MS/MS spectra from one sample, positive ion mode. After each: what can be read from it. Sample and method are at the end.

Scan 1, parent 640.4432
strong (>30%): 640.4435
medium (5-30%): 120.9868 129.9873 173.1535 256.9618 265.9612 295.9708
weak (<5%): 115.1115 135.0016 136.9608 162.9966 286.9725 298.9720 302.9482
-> Fragments with one fitting formula: 173.1535 C10H21O2+, 115.1115 C7H15O+. Elutes at 653 s.

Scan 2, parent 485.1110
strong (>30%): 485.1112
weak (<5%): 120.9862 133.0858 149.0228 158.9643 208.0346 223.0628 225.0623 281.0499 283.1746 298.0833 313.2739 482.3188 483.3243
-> Fragments with one fitting formula: 133.0858 C6H13O3+. Elutes at 487 s.

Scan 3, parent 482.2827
strong (>30%): 105.0694 [C8H9+] 482.2826 [C36H36N+ (precursor)]
medium (5-30%): 103.0538 [C8H7+] 106.0727 284.1425 [C21H18N+] 362.1893 [C27H24N+] 363.1924 377.2125 378.2204 [C28H28N+] 379.2238
weak (<5%): 466.2511
-> Tentatively N,4-bis(1-phenylethyl)-N-[4-(1-phenylethyl)phenyl]aniline, CC(c1ccccc1)c1ccc(N(c2ccc(C(C)c3ccccc3)cc2)C(C)c2ccccc2)cc1 or a related isomer (C36H35N, [M+H]+). Elutes at 593 s.
Chance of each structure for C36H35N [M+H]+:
- N,4-bis(1-phenylethyl)-N-[4-(1-phenylethyl)phenyl]aniline, CC(c1ccccc1)c1ccc(N(c2ccc(C(C)c3ccccc3)cc2)C(C)c2ccccc2)cc1: 0.34
- other: 0.66

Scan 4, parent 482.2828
strong (>30%): 105.0693 [C8H9+] 378.2200 [C28H28N+] 482.2822 [C36H36N+ (precursor)]
medium (5-30%): 103.0538 [C8H7+] 106.0727 284.1424 [C21H18N+] 362.1891 [C27H24N+] 363.1924 377.2123 [C28H27N+•] 379.2235
weak (<5%): 298.1582 300.1738 466.2510
-> Tentatively N,4-bis(1-phenylethyl)-N-[4-(1-phenylethyl)phenyl]aniline, CC(c1ccccc1)c1ccc(N(c2ccc(C(C)c3ccccc3)cc2)C(C)c2ccccc2)cc1 or a related isomer (C36H35N, [M+H]+). Elutes at 589 s.
Chance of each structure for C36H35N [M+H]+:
- N,4-bis(1-phenylethyl)-N-[4-(1-phenylethyl)phenyl]aniline, CC(c1ccccc1)c1ccc(N(c2ccc(C(C)c3ccccc3)cc2)C(C)c2ccccc2)cc1: 0.34
- other: 0.66

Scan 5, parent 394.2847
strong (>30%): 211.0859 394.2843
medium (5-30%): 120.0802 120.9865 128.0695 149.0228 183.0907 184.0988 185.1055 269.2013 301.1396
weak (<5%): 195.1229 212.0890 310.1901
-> Fragments with one fitting formula: 120.0802 C8H10N+. Elutes at 475 s.

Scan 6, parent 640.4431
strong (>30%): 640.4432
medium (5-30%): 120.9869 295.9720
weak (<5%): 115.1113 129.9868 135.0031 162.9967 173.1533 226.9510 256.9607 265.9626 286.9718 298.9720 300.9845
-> Fragments with one fitting formula: 173.1533 C10H21O2+, 115.1113 C7H15O+. Elutes at 654 s.

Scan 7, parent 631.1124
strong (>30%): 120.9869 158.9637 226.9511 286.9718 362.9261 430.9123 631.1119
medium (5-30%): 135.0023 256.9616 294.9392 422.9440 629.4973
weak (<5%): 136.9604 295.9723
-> Reads as inorganic or metal-containing ion. Elutes at 664 s.

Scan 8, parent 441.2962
strong (>30%): 441.2965 [C26H42NaO4+ (precursor)]
medium (5-30%): 273.1097 [C14H18NaO4+] 301.1403 [C16H22NaO4+]
weak (<5%): 120.9866 129.9871 136.9613 171.0044 274.1116 284.2959 302.1429 329.1713 [C18H26NaO4+] 366.3725 439.2854 439.3169
-> Tentatively 1-O-heptyl 2-O-undecyl benzene-1,2-dicarboxylate, CCCCCCCCCCCOC(=O)c1ccccc1C(=O)OCCCCCCC or a related isomer (C26H42O4, [M+Na]+). Elutes at 633 s.

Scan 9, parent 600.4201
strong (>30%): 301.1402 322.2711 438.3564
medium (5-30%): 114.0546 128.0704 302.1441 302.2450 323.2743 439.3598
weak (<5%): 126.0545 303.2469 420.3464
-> Fragments with one fitting formula: 128.0704 C6H10NO2+, 114.0546 C5H8NO2+. Elutes at 472 s.

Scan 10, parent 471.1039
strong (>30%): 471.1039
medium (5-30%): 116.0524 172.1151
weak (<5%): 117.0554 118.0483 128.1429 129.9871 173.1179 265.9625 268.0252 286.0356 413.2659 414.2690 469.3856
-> Fragments with one fitting formula: 128.1429 C8H18N+. Elutes at 622 s.

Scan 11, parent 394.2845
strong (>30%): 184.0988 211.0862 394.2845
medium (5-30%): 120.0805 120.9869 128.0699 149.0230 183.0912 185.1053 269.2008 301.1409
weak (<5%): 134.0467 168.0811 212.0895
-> Fragments with one fitting formula: 128.0699 C6H10NO2+, 120.0805 C8H10N+. Candidate ion formulas, none certain: C25H36N3O+ (score 0.17, explains 56%). Elutes at 473 s.

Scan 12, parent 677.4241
strong (>30%): 95.0850 [C7H11+] 147.0435 [C9H7O2+] 149.0590 [C9H9O2+] 155.0701 [C8H11O3+] 191.0698 [C11H11O3+] 209.0803 [C11H13O4+] 221.0803 [C12H13O4+] 281.1009 [C14H17O6+] 299.1122 [C14H19O7+] 317.1223 [C14H21O8+] 343.2986 [C24H39O+] 423.2005 [C22H31O8+] 659.4122 [C38H59O9+] 677.4235 [C38H61O10+ (precursor)]
-> Tentatively CCC(C)C(O)C(C)C=C(C)C=CCC(C)C(O)C(C)C=C(C)C=CC(O)C(C)(C)c1cc(O)c(C2OC(CO)CC(O)C2O)c(=O)o1 or a related isomer (C38H60O10, [M+H]+). Likely class: Prenol lipids. Elutes at 447 s.

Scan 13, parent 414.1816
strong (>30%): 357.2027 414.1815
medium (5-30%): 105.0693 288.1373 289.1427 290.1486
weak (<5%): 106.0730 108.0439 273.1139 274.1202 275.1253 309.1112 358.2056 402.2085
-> Fragments with one fitting formula: 108.0439 C6H6NO+, 105.0693 C8H9+. Elutes at 535 s.

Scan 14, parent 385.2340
strong (>30%): 385.2340 [C22H34NaO4+ (precursor)]
medium (5-30%): 171.0047 273.1090 [C14H18NaO4+] 301.1404 [C16H22NaO4+]
weak (<5%): 120.9866 274.1126 302.1436 323.2913
-> Ion formula probably C22H34NaO4+. Elutes at 571 s.
Chance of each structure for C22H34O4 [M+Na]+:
- Hexyl octyl phthalate, CCCCCCCCOC(=O)c1ccccc1C(=O)OCCCCCC: 0.29
- 2-O-(2-ethylhexyl) 1-O-hexyl benzene-1,2-dicarboxylate, CCCCCCOC(=O)c1ccccc1C(=O)OCC(CC)CCCC: 0.04
- other: 0.67

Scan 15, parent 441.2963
strong (>30%): 441.2966 [C26H42NaO4+ (precursor)]
medium (5-30%): 301.1407 [C16H22NaO4+] 302.1443 329.1716 [C18H26NaO4+]
weak (<5%): 120.9866 171.0049 273.1095 [C14H18NaO4+] 330.1750
-> Tentatively 1-O-heptyl 2-O-undecyl benzene-1,2-dicarboxylate, CCCCCCCCCCCOC(=O)c1ccccc1C(=O)OCCCCCCC or a related isomer (C26H42O4, [M+Na]+). Elutes at 635 s.

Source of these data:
Source given for the study: culture-fungus
Instrument: maXis
Run details: method: maXis QTOF LC-MS; material: fungal culture extract on rice medium; medium: rice
Study: Deep Sea Marine Fungus VLC Fractions
